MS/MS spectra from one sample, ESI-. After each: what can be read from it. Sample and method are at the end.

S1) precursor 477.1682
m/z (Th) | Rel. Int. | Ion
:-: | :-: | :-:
441.1919 | 999 | C25H29O7-
477.1640 | 421 | C25H30ClO7- (precursor)
423.1814 | 221 | C25H27O6-
Call: Ion C25H30ClO7-, likely [M-H]- of C25H31ClO7; structure open.

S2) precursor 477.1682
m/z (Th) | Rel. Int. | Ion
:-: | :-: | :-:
477.1680 | 999 | C25H30ClO7- (precursor)
441.1916 | 122 | C25H29O7-
364.1683 | 59 | C23H24O4-•
Call: Tentative composition C25H30ClO7-.

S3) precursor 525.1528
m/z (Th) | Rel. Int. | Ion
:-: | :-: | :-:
525.1536 | 999 | C25H30ClO10- (precursor)
117.0194 | 72 | C4H5O4-
461.1834 | 29 | 
Call: Tentative composition C25H30ClO10-.

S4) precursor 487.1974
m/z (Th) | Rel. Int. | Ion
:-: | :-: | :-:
441.1924 | 999 | C25H29O7-
117.0195 | 205 | C4H5O4-
Call: Ion formula C26H31O9-; adduct and structure open.

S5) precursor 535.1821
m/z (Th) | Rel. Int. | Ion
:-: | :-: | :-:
535.1793 | 999 | C28H25F2N4O5- (precursor)
515.1740 | 240 | C28H24FN4O5-
471.1839 | 167 | 
Call: Tentative composition C28H25F2N4O5-.

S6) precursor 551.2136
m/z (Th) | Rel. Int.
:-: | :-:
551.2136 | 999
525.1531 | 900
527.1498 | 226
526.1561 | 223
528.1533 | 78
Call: Ion formula C27H35O12-; adduct and structure open. This scan alone may not settle the call. Some main peaks are unassigned, so the spectrum may be mixed.

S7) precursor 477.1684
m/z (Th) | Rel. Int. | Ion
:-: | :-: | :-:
441.1924 | 999 | C25H29O7-
477.1668 | 562 | C25H30ClO7- (precursor)
423.1818 | 211 | C25H27O6-
Call: Ion C25H30ClO7-, likely [M-H]- of C25H31ClO7; structure open.

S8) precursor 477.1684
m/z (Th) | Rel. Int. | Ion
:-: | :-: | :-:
477.1680 | 999 | C25H30ClO7- (precursor)
441.1920 | 130 | C25H29O7-
364.1689 | 58 | C23H24O4-•
Call: Tentative composition C25H30ClO7-.
